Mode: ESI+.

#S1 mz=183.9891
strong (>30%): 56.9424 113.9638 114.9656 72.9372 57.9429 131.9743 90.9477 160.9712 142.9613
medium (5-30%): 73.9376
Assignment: Likely inorganic or metal-containing ion. tR 179 s. CE 57.

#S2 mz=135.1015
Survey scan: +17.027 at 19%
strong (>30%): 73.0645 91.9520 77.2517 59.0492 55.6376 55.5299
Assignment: Ion C6H15O3+, likely [M+H]+ of C6H14O3; structure open. Some main peaks are unassigned, so the spectrum may be mixed. tR 182 s. CE 57.

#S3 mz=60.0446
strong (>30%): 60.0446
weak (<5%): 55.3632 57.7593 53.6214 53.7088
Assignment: The ion is C2H6NO+. Possibly formed in the source. tR 183 s. CE 57.

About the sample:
Source: Homo sapiens; Rickettsia parkeri
Instrument: Thermo Q Exactive HF hybrid Orbitrap
Study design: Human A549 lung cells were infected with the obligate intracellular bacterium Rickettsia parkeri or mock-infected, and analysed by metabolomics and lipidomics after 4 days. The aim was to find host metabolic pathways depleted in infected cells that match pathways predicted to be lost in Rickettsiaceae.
Run details: treatment: Rickettsia parkeri infection; time: 4 days; material: A549 cells; strain: A549; genotype: Rickettsia parkeri & human
Title: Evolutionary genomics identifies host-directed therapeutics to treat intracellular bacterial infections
